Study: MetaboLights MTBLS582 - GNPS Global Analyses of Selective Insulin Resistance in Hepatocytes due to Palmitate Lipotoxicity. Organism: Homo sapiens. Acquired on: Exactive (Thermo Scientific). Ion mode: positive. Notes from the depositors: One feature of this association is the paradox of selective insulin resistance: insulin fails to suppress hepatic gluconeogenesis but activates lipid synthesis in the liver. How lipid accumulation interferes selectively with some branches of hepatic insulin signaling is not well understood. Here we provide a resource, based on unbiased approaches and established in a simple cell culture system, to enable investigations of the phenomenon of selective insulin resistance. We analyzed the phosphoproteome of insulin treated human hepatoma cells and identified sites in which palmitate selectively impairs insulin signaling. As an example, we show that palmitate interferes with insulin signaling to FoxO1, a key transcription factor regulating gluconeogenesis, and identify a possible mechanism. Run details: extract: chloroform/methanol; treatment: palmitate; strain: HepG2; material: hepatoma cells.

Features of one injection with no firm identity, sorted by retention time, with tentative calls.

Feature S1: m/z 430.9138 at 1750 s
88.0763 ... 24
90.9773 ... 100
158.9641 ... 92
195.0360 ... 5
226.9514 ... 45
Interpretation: Likely salt cluster ion: C6H6O12Na7+. Estimated probability 0.84.

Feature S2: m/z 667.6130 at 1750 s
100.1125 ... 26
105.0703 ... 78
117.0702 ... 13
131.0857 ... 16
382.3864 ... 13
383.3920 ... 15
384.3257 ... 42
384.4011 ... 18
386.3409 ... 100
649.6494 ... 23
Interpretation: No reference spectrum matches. Formula: undetermined. Small ions: 131.0857 C10H11+, 117.0702 C9H9+, 105.0703 C8H9+, 100.1125 C6H14N+.

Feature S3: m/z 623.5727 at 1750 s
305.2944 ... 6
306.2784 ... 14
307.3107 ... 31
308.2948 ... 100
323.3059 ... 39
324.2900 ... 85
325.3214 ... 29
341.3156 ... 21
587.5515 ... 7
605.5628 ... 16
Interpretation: Ion C38H75N2O4+, likely [M+H]+ of C38H74N2O4; structure open.

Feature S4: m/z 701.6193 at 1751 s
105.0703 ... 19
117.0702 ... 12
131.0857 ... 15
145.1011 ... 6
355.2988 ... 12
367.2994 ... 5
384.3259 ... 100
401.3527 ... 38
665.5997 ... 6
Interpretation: Tentative composition C44H81N2O4+. Likely class: Fatty Acyls. Estimated probability 0.67.
Chance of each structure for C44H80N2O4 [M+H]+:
CCCCCCC(O)CCCCCCCCCCC(=O)NCc1cccc(CNC(=O)CCCCCCCCCCC(O)CCCCCC)c1 42%
something else 58%
Peaks:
105.0703: C8H9+
117.0702: C9H9+
131.0857: C10H11+
145.1011: C11H13+
665.5997: C44H77N2O2+ (2 H2O lost)

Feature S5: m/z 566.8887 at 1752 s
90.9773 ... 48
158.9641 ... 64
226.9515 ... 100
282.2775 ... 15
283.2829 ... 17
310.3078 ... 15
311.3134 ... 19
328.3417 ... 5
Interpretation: Likely salt cluster ion: C8O8F12Na5+. Estimated probability 0.82.

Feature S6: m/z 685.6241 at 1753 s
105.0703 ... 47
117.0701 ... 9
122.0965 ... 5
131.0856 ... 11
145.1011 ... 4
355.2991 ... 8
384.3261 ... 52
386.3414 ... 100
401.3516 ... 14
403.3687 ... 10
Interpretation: Tentative composition C44H81N2O3+.

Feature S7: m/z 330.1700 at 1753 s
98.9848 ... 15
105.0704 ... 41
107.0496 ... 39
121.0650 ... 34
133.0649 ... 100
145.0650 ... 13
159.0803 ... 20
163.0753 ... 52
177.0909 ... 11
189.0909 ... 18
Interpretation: Tentatively c1cc(OCC2CO2)ccc1Cc1ccc(OCC2CO2)cc1 or a related isomer (C19H20O4, [M+NH4]+). Likely class: Benzene and substituted derivatives. Estimated probability 0.57.
Chance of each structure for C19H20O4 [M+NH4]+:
c1cc(OCC2CO2)ccc1Cc1ccc(OCC2CO2)cc1 18%
c1ccc(OCC2CO2)c(Cc2ccccc2OCC2CO2)c1 12%
c1ccc(OCC2CO2)c(Cc2ccc(OCC3CO3)cc2)c1 7%
something else 63%
Peaks:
105.0704: C8H9+
107.0496: C7H7O+
121.0650: C8H9O+
133.0649: C9H9O+ (C10H15NO3 lost)
145.0650: C10H9O+ (C9H15NO3 lost)
159.0803: C11H11O+ (C8H13NO3 lost)
163.0753: C10H11O2+ (C9H13NO2 lost)
177.0909: C11H13O2+ (C8H11NO2 lost)
189.0909: C12H13O2+ (C7H11NO2 lost)

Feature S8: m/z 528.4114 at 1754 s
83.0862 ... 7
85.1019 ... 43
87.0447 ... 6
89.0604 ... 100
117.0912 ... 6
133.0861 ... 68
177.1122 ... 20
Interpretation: Tentatively CCCCCCCCCCOCCOCCOCCOCCOCCOCCOCCOCCO or a related isomer (C26H54O9, [M+NH4]+). Likely class: Organooxygen compounds. Estimated probability 0.52.
Chance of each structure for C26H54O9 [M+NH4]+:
CCCCCCCCCCOCCOCCOCCOCCOCCOCCOCCOCCO 47%
CC(C)CCCCCCCOCCOCCOCCOCCOCCOCCOCCOCCO 8%
CCCCCC(CCC)COCCOCCOCCOCCOCCOCCOCCOCCO 4%
something else 41%
Peaks:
83.0862: C6H11+
85.1019: C6H13+
87.0447: C4H7O2+
89.0604: C4H9O2+
117.0912: C6H13O2+
133.0861: C6H13O3+
177.1122: C8H17O4+

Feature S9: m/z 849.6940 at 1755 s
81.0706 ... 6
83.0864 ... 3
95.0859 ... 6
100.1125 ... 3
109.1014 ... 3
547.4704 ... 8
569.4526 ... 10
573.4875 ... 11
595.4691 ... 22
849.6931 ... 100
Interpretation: Ion formula C53H94NaO6+; adduct and structure open. Likely class: Glycerolipids. Estimated probability 0.98.
Peaks:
81.0706: C6H9+
83.0864: C6H11+
95.0859: C7H11+
109.1014: C8H13+
547.4704: C33H64NaO4+
573.4875: C35H66NaO4+
849.6931: precursor

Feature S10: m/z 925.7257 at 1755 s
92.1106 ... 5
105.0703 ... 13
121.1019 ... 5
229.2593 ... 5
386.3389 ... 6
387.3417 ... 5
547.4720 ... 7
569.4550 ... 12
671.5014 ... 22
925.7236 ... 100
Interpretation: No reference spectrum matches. Formula: undetermined. Small ions: 121.1019 C9H13+, 105.0703 C8H9+.

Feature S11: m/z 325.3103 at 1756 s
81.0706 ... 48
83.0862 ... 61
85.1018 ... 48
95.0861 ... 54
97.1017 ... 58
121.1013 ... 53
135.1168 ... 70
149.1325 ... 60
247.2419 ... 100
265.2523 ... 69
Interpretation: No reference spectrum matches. Formula: undetermined. Small ions: 121.1013 C9H13+, 97.1017 C7H13+, 95.0861 C7H11+, 85.1018 C6H13+, 83.0862 C6H11+, 81.0706 C6H9+.

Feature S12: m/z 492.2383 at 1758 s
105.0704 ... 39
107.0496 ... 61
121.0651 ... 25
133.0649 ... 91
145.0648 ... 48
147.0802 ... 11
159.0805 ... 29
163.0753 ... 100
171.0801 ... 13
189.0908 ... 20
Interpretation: Ion C29H34NO6+, likely [M+NH4]+ of C29H30O6; structure open. Likely class: Benzene and substituted derivatives. Estimated probability 0.99.
Chance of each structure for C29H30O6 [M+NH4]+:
c1ccc(OCC2CO2)c(Cc2cccc(Cc3ccccc3OCC3CO3)c2OCC2CO2)c1 9%
CC(c1ccc(OCC2CO2)cc1)(c1ccc(OCC2CO2)cc1)c1ccc(OCC2CO2)cc1 6%
c1cc(OCC2CO2)ccc1Cc1ccc(Cc2ccc(OCC3CO3)cc2)c(OCC2CO2)c1 4%
something else 81%
Peaks:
105.0704: C8H9+
107.0496: C7H7O+
121.0651: C8H9O+
133.0649: C9H9O+
145.0648: C10H9O+
147.0802: C10H11O+
159.0805: C11H11O+
163.0753: C10H11O2+

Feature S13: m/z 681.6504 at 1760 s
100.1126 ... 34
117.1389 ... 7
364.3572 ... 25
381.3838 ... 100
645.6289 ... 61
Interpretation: Ion formula C42H85N2O4+; adduct and structure open.

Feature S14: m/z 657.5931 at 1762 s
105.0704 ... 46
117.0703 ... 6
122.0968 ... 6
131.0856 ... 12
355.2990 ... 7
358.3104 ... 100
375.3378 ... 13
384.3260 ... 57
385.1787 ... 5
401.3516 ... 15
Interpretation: Tentative composition C42H77N2O3+.

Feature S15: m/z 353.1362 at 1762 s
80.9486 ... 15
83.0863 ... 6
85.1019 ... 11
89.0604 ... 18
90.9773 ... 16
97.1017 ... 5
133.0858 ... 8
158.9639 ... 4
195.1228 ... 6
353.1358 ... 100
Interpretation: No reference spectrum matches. Formula: undetermined. Small ions: 97.1017 C7H13+, 89.0604 C4H9O2+, 85.1019 C6H13+, 83.0863 C6H11+.
